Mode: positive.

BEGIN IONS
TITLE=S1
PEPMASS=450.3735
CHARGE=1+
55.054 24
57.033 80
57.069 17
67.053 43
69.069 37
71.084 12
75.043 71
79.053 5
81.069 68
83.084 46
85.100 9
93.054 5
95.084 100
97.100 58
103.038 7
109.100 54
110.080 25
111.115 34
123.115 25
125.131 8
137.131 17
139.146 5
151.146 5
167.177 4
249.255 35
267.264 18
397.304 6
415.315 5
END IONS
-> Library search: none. Formula: undetermined. Low-mass fragments fit 57.069 C4H9+, 57.033 C3H5O+, 55.054 C4H7+. Eluted at 8.1 min.

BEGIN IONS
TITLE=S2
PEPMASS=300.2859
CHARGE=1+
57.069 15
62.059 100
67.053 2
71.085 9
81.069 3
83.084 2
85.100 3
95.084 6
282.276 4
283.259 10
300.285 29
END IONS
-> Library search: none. Formula: undetermined. Neutral losses: NH3 to 283.259. Low-mass fragments fit 57.069 C4H9+. Eluted at 8.2 min.

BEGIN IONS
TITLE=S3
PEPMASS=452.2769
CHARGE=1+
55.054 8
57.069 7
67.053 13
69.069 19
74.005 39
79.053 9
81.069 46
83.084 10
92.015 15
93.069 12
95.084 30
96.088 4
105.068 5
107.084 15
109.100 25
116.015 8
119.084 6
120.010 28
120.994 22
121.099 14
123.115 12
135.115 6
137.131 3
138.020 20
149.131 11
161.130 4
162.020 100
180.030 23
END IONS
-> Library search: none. Formula: undetermined. Low-mass fragments fit 57.069 C4H9+, 55.054 C4H7+. Eluted at 8.2 min.

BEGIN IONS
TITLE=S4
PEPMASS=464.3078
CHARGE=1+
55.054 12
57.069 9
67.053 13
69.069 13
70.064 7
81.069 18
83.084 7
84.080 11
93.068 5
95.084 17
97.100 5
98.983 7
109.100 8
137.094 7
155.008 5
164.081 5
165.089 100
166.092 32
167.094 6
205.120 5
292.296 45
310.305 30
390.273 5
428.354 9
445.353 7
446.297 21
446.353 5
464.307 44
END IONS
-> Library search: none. Formula: undetermined. Neutral losses: H2O to 446.297. Low-mass fragments fit 57.069 C4H9+, 55.054 C4H7+. Eluted at 8.2 min.

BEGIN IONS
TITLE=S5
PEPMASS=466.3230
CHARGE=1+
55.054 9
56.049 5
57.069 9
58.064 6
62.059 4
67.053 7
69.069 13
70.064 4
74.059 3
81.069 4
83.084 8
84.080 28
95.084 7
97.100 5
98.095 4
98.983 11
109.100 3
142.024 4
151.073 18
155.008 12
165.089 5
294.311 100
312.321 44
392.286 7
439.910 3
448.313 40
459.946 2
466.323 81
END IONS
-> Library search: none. Formula: undetermined. Neutral losses: H2O to 448.313. Low-mass fragments fit 56.049 C3H6N+, 55.054 C4H7+. Eluted at 8.2 min.

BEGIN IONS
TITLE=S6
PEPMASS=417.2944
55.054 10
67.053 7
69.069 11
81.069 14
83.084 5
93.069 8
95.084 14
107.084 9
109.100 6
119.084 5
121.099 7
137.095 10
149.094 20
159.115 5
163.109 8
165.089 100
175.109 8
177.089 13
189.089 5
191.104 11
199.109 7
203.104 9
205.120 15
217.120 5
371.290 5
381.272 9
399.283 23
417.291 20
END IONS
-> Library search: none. Formula: undetermined. Neutral losses: H2O to 399.283. Low-mass fragments fit 55.054 C4H7+. Eluted at 8.3 min.

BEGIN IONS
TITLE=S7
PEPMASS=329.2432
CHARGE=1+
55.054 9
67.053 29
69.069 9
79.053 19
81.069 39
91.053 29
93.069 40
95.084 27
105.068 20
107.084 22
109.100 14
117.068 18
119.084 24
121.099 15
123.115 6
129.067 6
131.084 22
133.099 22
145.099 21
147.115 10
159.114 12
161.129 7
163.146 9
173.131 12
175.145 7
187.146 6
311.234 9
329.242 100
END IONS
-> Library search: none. Formula: undetermined. Low-mass fragments fit 161.129 C7H17N2O2+, 55.054 C4H7+. Eluted at 8.4 min.

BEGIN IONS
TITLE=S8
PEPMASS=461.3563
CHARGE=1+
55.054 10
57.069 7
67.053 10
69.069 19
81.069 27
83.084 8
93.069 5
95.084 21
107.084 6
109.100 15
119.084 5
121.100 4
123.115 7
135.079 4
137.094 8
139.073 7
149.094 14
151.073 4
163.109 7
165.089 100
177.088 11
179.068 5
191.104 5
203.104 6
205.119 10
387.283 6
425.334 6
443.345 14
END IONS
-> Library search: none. Formula: undetermined. Neutral losses: H2O to 443.345. Low-mass fragments fit 57.069 C4H9+, 55.054 C4H7+. Eluted at 8.4 min.

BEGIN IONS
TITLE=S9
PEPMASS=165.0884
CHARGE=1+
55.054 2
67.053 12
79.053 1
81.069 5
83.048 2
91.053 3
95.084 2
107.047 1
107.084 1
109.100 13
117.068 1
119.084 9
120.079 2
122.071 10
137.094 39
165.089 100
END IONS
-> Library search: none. Formula: undetermined. Neutral losses: CO to 137.094. Low-mass fragments fit 122.071 C6H8N3+. Eluted at 8.5 min.

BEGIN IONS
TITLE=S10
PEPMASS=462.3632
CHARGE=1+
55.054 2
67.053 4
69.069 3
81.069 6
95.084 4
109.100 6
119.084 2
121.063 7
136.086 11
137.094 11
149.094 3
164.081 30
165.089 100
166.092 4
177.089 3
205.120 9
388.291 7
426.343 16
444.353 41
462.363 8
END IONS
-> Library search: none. Formula: undetermined. Neutral losses: H2O to 444.353, 2 H2O to 426.343. Eluted at 8.6 min.

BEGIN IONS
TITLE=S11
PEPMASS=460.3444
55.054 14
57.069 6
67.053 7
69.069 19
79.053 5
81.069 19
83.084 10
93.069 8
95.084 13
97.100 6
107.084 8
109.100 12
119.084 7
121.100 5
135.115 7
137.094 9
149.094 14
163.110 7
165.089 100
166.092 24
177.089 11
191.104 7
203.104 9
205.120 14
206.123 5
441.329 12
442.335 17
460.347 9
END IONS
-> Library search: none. Formula: undetermined. Neutral losses: H2O to 442.335. Low-mass fragments fit 57.069 C4H9+, 55.054 C4H7+. Eluted at 8.6 min.

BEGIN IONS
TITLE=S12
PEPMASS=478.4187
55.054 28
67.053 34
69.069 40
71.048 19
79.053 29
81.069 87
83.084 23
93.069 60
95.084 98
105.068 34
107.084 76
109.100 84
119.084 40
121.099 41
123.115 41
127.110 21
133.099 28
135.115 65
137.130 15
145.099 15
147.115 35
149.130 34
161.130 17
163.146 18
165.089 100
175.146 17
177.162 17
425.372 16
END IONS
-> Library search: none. Formula: undetermined. Low-mass fragments fit 55.054 C4H7+. Eluted at 8.6 min.

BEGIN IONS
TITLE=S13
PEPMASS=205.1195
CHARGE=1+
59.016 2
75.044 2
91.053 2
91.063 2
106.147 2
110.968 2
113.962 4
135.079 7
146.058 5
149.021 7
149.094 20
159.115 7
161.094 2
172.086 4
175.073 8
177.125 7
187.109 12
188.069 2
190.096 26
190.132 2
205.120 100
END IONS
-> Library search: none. Formula: undetermined. Neutral losses: H2O to 187.109, CO to 177.125, CH2O2 to 159.115. Low-mass fragments fit 75.044 C3H7O2+. Eluted at 8.6 min.

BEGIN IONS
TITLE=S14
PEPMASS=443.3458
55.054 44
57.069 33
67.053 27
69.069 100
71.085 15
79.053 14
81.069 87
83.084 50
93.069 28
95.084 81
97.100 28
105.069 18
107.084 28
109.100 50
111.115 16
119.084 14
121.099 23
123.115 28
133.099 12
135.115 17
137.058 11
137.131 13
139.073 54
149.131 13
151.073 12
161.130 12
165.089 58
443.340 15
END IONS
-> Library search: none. Formula: undetermined. Low-mass fragments fit 57.069 C4H9+, 55.054 C4H7+. Eluted at 8.7 min.

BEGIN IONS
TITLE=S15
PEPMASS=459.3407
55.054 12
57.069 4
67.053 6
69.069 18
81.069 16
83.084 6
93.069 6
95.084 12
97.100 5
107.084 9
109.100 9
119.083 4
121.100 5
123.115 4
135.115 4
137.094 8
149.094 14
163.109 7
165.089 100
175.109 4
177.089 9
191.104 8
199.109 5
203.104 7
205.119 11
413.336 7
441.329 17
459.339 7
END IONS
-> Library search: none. Formula: undetermined. Neutral losses: H2O to 441.329. Low-mass fragments fit 55.054 C4H7+. Eluted at 8.7 min.

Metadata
Sample origin: Mus musculus
Mass spectrometer: Q Exactive
Title: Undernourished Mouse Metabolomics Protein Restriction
